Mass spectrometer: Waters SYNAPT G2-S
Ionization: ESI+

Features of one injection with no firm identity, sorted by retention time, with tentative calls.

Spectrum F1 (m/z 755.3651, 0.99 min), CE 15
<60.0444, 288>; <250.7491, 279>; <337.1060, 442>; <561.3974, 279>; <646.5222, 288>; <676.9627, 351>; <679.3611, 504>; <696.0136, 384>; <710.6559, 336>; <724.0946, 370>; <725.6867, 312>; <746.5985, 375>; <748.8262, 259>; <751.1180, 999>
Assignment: Unassigned. The spectrum may be mixed.

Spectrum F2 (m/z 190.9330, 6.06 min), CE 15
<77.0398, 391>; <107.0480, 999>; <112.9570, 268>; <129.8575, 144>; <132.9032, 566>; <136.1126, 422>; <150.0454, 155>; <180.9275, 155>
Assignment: No annotation.

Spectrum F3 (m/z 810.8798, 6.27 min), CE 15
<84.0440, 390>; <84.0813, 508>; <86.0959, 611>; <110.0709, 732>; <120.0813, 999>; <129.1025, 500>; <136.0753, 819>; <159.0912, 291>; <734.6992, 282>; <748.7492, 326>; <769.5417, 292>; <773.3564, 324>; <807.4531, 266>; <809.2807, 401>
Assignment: Unassigned. The spectrum may be mixed.

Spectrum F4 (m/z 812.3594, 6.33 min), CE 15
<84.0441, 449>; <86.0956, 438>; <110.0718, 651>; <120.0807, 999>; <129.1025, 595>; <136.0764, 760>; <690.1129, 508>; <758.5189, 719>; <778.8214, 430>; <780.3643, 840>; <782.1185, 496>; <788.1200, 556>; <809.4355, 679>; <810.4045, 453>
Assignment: No annotation. The spectrum may be mixed.

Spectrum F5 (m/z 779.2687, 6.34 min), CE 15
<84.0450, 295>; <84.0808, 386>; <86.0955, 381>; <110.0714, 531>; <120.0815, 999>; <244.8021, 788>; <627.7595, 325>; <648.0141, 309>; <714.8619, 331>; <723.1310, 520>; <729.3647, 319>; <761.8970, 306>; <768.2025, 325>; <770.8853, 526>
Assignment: No annotation. The spectrum may be mixed.

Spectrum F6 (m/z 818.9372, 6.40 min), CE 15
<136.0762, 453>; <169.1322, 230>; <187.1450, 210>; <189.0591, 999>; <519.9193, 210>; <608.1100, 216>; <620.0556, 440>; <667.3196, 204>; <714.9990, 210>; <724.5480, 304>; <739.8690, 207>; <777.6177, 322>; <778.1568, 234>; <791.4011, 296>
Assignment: Unknown. The spectrum may be mixed.

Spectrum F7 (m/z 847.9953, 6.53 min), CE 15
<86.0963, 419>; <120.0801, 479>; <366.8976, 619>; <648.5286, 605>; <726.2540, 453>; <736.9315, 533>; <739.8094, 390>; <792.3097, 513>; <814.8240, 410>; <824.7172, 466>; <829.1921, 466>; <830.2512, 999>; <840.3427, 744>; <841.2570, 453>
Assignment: No annotation. The spectrum may be mixed.

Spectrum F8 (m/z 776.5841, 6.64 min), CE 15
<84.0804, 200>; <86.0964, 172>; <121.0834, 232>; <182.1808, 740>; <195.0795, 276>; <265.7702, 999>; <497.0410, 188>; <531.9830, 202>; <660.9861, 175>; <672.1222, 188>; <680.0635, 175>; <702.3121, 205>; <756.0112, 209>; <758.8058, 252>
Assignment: Unknown. The spectrum may be mixed.

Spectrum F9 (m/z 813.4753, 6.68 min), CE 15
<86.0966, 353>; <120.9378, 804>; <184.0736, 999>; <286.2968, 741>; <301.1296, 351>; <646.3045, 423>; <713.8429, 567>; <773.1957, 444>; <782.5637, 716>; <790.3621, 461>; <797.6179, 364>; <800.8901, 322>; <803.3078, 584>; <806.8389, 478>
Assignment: No annotation. The spectrum may be mixed.

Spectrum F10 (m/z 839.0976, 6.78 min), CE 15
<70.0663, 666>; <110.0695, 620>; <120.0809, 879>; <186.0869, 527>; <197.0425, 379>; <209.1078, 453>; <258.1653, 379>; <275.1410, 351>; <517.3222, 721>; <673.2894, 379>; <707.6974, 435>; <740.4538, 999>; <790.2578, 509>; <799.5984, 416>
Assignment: No annotation. The spectrum may be mixed.

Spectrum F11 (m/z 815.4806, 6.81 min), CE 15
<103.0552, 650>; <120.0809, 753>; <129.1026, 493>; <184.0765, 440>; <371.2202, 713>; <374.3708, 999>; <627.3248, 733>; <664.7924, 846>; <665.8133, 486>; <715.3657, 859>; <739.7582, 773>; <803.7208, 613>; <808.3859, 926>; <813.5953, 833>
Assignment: No confident match or formula. The spectrum may be mixed.

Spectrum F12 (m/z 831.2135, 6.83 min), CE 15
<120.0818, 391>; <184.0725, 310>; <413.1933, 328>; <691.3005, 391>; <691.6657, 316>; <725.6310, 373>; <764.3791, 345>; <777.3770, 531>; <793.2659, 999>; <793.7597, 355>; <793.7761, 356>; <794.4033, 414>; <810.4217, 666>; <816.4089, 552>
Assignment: No confident match or formula. The spectrum may be mixed.

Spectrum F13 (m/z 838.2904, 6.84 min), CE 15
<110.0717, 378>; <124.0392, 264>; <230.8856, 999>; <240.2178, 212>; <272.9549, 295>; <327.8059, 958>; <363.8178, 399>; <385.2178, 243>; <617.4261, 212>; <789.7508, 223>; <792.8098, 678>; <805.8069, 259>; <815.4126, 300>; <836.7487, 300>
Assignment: Unassigned. The spectrum may be mixed.

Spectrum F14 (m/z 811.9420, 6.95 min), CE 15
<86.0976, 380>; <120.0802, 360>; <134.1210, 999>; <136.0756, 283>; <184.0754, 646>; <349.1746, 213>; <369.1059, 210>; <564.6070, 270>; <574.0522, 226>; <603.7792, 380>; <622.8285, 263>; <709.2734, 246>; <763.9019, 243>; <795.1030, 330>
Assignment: Unknown. The spectrum may be mixed.

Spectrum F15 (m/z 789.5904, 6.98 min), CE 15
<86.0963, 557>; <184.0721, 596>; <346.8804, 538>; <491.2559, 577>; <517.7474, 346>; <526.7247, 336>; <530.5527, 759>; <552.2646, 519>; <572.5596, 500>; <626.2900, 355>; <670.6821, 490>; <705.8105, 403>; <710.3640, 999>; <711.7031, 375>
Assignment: Not annotated. The spectrum may be mixed.

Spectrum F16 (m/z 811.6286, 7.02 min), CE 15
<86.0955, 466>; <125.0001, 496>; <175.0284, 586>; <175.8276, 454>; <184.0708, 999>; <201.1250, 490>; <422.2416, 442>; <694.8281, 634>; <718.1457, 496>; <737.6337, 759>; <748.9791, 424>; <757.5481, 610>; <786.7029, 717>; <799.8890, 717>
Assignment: Tentative composition C46H88N2O7P+. Some main peaks are unassigned, so the spectrum may be mixed. The spectrum may be mixed.

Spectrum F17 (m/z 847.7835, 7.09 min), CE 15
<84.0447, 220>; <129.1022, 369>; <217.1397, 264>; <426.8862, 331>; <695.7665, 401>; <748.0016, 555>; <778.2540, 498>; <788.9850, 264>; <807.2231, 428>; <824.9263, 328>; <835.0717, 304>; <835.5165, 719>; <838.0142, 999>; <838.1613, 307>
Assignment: No confident match or formula. The spectrum may be mixed.

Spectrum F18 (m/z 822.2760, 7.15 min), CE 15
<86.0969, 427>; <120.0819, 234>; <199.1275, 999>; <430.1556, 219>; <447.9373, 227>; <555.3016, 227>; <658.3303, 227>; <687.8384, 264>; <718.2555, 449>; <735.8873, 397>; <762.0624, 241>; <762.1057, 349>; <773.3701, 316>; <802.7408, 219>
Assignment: No annotation. The spectrum may be mixed.

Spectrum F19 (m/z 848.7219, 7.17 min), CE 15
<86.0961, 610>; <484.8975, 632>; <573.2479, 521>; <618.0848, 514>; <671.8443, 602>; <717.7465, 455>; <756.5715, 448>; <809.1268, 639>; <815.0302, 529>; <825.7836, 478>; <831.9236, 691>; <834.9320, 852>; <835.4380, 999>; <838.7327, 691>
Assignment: Not annotated. The spectrum may be mixed.

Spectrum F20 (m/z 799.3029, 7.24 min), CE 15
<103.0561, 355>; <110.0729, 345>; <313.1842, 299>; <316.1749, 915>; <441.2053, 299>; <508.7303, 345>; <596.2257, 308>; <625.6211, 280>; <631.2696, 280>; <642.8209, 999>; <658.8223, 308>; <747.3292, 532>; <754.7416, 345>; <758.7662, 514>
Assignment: Losses from the precursor: C8H13NO5 to 596.2257. The spectrum may be mixed.

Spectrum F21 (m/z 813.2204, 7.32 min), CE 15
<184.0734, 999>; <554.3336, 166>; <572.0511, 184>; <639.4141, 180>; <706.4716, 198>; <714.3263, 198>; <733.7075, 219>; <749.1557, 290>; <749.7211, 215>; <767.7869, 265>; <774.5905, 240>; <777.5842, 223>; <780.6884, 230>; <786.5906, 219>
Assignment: Unassigned. The spectrum may be mixed.

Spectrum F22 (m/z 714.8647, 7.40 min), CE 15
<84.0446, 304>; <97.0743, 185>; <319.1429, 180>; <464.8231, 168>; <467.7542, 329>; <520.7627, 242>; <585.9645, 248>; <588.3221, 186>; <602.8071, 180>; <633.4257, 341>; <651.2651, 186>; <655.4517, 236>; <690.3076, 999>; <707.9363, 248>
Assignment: Unassigned. The spectrum may be mixed.

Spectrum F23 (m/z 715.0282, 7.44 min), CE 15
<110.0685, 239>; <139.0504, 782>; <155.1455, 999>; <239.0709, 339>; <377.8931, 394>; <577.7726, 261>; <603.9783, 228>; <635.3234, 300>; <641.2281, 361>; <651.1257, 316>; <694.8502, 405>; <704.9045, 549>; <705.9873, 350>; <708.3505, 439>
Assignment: No annotation. The spectrum may be mixed.

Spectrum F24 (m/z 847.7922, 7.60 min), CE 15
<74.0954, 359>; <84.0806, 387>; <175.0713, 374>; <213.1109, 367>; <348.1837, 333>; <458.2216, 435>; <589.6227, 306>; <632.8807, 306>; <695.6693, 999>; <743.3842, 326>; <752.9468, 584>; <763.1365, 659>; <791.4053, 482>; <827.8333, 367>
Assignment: Unassigned. The spectrum may be mixed.

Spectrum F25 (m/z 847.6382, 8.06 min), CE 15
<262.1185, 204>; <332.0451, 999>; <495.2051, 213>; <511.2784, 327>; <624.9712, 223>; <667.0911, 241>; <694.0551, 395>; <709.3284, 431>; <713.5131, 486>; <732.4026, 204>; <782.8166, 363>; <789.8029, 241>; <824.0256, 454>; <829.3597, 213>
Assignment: No annotation. The spectrum may be mixed.

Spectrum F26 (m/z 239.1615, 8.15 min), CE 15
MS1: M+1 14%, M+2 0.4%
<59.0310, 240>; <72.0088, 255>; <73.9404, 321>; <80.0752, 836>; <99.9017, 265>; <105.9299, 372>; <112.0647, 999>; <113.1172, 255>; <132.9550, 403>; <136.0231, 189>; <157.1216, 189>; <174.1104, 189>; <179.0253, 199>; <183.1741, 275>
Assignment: Unknown.

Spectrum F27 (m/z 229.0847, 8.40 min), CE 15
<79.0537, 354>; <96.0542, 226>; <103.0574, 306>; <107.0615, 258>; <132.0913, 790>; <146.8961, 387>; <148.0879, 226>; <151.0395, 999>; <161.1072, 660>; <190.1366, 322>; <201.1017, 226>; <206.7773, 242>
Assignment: Tentative composition C14H13O3+. Some main peaks are unassigned, so the spectrum may be mixed. The spectrum may be mixed.

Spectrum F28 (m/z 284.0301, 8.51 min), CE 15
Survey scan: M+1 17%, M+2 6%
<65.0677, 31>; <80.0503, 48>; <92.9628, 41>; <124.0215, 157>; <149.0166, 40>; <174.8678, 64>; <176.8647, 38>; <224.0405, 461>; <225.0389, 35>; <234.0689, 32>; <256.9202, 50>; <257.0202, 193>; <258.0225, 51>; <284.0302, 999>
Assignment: Tentative composition C14H10N3S2+. Estimated probability 0.84.
Annotated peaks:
  284.0302: precursor
  257.0202: C13H9N2S2+ (HCN lost)
  224.0405: C13H8N2S+•
  149.0166: C7H5N2S+
  124.0215: C6H6NS+

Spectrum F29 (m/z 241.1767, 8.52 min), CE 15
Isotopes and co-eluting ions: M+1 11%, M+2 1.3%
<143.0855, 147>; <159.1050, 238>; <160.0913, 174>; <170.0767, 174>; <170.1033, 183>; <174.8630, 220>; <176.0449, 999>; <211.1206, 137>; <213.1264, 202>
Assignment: Unassigned.
